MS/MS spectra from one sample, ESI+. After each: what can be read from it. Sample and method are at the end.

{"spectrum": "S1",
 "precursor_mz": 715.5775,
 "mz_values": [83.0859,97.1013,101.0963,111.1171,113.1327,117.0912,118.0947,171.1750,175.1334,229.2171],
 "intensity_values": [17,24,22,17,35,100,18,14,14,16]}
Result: Ion C37H80NO11+, likely [M+NH4]+ of C37H76O11; structure open. The selected precursor is its M+1 isotope peak. (p = 0.83). Observed at 705 s.

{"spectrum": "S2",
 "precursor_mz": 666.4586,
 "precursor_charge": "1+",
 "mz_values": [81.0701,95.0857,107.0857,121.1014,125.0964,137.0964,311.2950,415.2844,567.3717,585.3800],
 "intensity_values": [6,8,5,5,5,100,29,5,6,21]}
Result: Ion C37H64NO9+, likely [M+NH4]+ of C37H60O9; structure open. (p = 0.82). Observed at 688 s.
Assigned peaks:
585.3800 C35H53O7+ (C2H11NO2 lost)
415.2844 C26H39O4+
311.2950 C20H39O2+
137.0964 C9H13O+
125.0964 C8H13O+
121.1014 C9H13+
107.0857 C8H11+
95.0857 C7H11+
81.0701 C6H9+

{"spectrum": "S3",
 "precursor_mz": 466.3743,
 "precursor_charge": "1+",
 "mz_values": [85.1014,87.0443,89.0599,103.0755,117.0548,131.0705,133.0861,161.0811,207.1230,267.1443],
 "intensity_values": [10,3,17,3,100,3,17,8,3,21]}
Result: Tentatively CCCCCCCCCCCCCOCCOCCOCCOCCOCC(=O)OC or a related isomer (C24H48O7, [M+NH4]+). (p = 0.62). Observed at 675 s.
Chance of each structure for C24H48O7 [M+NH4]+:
CCCCCCCCCCCCCOCCOCCOCCOCCOCC(=O)OC 0.62
none of these 0.38
Assigned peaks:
267.1443 C11H23O7+
161.0811 C7H13O4+
117.0548 C5H9O3+
85.1014 C6H13+

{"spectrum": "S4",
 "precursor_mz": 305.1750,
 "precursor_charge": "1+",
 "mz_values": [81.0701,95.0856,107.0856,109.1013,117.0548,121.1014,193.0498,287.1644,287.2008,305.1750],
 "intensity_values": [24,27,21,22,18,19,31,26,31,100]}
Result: Tentatively C=C1CCC(C2CC(=O)OC2=O)C(=O)CCC2C1CC2(C)C or a related isomer (C18H24O4, [M+H]+). (p = 0.54). Observed at 588 s.
Chance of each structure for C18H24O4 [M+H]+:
C=C1CCC(C2CC(=O)OC2=O)C(=O)CCC2C1CC2(C)C 0.27
none of these 0.73
Assigned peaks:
305.1750 C18H25O4+ precursor
287.1644 C18H23O3+ (H2O lost)
193.0498 C10H9O4+
121.1014 C9H13+
117.0548 C5H9O3+
109.1013 C8H13+
107.0856 C8H11+
95.0856 C7H11+
81.0701 C6H9+

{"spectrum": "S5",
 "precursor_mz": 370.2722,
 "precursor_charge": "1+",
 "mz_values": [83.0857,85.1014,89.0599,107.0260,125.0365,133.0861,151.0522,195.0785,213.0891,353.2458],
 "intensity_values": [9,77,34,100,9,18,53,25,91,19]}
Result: Formula candidates: C17H41NO5P+, score 0.14. Neutral losses: NH3 to 353.2458. Fragments with one fitting formula: 89.0599 C4H9O2+, 85.1014 C6H13+, 83.0857 C6H11+. Often a marker: 89.0599 (polyethylene glycol unit); isomers are possible. Observed at 656 s.

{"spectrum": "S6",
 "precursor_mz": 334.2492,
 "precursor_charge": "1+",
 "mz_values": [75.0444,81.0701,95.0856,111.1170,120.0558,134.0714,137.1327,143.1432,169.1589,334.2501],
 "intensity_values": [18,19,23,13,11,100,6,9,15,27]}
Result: Ion formula probably C19H32N3O2+. (p = 0.58). Observed at 649 s.
Assigned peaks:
334.2501 C19H32N3O2+ precursor
169.1589 C11H21O+
143.1432 C9H19O+
137.1327 C10H17+
134.0714 C7H8N3+
120.0558 C6H6N3+
111.1170 C8H15+
95.0856 C7H11+
81.0701 C6H9+
75.0444 C3H7O2+

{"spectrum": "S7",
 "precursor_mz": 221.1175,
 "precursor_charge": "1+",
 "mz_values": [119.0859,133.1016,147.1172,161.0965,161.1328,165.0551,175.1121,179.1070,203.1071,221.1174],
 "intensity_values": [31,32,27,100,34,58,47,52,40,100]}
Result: Composition C13H17O3+; not identified further. This scan alone may not settle the call. (p = 0.98). Observed at 900 s.
Assigned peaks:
221.1174 C13H17O3+ precursor
203.1071 C13H15O2+ (H2O lost)
179.1070 C11H15O2+ (C2H2O lost)
175.1121 C12H15O+ (CH2O2 lost)
165.0551 C9H9O3+ (C4H8 lost)
161.0965 C11H13O+ (C2H4O2 lost)
147.1172 C11H15+ (C2H2O3 lost)
119.0859 C9H11+

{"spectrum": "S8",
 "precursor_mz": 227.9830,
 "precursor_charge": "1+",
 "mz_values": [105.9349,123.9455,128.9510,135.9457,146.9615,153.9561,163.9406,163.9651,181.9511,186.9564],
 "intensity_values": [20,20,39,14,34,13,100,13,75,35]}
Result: Likely inorganic or metal-containing ion. (p = 0.80). Observed at 810 s.

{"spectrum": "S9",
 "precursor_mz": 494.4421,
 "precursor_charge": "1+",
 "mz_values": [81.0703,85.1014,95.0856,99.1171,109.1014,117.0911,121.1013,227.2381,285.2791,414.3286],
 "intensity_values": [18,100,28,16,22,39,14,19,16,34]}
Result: Ion C27H60NO6+, likely [M+NH4]+ of C27H56O6; structure open. This scan alone may not settle the call. (p = 0.92). Observed at 732 s.
Chance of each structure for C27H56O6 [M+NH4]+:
CCCCCCCCCCCCOCC(C)OCC(C)OCC(C)OCC(C)OCC(C)O (in silico) 0.18
CCCCCCCCCCCCOC(C)COC(C)COC(C)COC(C)COC(C)CO 0.07
none of these 0.75
Assigned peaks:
227.2381 C15H31O+
121.1013 C9H13+
117.0911 C6H13O2+
109.1014 C8H13+
99.1171 C7H15+
95.0856 C7H11+
85.1014 C6H13+
81.0703 C6H9+

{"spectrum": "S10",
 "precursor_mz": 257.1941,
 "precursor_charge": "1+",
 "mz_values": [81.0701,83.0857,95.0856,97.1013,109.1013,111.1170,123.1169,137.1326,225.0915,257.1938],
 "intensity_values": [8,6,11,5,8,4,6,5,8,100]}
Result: Ion C15H29OS+, likely [M+H]+ of C15H28OS; structure open. (p = 0.82). Observed at 600 s.
Assigned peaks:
257.1938 C15H29OS+ precursor
137.1326 C10H17+
123.1169 C9H15+
111.1170 C8H15+
109.1013 C8H13+
97.1013 C7H13+
95.0856 C7H11+
83.0857 C6H11+
81.0701 C6H9+

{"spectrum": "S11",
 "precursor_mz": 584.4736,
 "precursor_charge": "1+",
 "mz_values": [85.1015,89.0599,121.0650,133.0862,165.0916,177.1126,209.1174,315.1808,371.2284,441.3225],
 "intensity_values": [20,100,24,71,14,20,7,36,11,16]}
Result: Ion C30H66NO9+, likely [M+NH4]+ of C30H62O9; structure open. (p = 0.72). Observed at 757 s.
Chance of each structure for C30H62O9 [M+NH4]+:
CCCCCCCCCCCCCCOCCOCCOCCOCCOCCOCCOCCOCCO 0.44
none of these 0.56
Assigned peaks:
371.2284 C16H35O9+
315.1808 C16H27O6+
209.1174 C12H17O3+
177.1126 C8H17O4+
165.0916 C10H13O2+
121.0650 C8H9O+
89.0599 C4H9O2+
85.1015 C6H13+

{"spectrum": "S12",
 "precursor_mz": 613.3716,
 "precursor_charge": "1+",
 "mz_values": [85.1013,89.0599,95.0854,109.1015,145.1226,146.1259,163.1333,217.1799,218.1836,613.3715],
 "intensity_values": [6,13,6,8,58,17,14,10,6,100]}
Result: Formula candidates: C29H58O11P+, score 0.30; C34H54NaO8+, score 0.20. Fragments with one fitting formula: 163.1333 C8H19O3+, 145.1226 C8H17O2+, 109.1015 C8H13+, 95.0854 C7H11+, 89.0599 C4H9O2+, 85.1013 C6H13+. Often a marker: 89.0599 (polyethylene glycol unit); isomers are possible. Observed at 676 s.

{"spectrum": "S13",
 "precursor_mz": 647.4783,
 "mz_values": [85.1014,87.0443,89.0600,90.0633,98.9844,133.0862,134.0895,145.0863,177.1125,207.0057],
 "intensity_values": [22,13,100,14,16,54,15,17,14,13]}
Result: Ion C31H68NO12+, likely [M+NH4]+ of C31H64O12; structure open. The selected precursor is its M+1 isotope peak. (p = 0.77). Observed at 599 s.

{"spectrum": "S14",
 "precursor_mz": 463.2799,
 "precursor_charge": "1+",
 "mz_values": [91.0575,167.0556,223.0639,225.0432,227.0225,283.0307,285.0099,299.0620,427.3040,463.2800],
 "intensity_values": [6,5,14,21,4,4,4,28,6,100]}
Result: Likely siloxane background ion. (p = 0.95). Observed at 652 s.

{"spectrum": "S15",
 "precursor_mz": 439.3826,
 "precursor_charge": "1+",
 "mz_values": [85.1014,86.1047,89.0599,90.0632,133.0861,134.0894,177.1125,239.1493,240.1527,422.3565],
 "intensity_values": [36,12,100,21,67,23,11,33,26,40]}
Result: Tentatively 2-[2-[2-[2-(2-tridecoxyethoxy)ethoxy]ethoxy]ethoxy]ethanol, CCCCCCCCCCCCCOCCOCCOCCOCCOCCO or a related isomer (C23H48O6, [M+NH4]+). The selected precursor is its M+1 isotope peak. (p = 0.52). Observed at 652 s.

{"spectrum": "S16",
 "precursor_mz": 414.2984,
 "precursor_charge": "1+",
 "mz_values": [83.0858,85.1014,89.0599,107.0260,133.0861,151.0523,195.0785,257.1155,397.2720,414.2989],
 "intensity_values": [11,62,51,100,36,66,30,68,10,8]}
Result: Formula candidates: C19H45NO6P+, score 0.83. If C19H45NO6P+: fragment formulas: 397.2720 C19H42O6P+, 257.1155 C9H22O6P+, 195.0785 C7H16O4P+, 151.0523 C5H12O3P+, 89.0599 C4H9O2+, 85.1014 C6H13+, 83.0858 C6H11+. Neutral losses: NH3 to 397.2720. Observed at 654 s.

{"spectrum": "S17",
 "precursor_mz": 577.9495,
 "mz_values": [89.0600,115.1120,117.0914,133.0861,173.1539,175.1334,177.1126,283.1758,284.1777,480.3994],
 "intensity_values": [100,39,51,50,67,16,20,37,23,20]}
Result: Fragments with one fitting formula: 173.1539 C10H21O2+, 117.0914 C6H13O2+, 115.1120 C7H15O+, 89.0600 C4H9O2+. Often a marker: 89.0600 (polyethylene glycol unit); isomers are possible. Observed at 772 s.

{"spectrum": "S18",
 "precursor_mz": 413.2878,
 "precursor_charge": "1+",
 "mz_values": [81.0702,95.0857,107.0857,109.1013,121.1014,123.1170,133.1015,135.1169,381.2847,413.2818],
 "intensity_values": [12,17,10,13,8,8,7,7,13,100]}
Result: Fragments with one fitting formula: 135.1169 C10H15+, 123.1170 C9H15+, 121.1014 C9H13+, 109.1013 C8H13+, 107.0857 C8H11+, 95.0857 C7H11+, 81.0702 C6H9+. Observed at 671 s.

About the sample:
Source given for the study: environmental samples
MS platform: Q Exactive
Study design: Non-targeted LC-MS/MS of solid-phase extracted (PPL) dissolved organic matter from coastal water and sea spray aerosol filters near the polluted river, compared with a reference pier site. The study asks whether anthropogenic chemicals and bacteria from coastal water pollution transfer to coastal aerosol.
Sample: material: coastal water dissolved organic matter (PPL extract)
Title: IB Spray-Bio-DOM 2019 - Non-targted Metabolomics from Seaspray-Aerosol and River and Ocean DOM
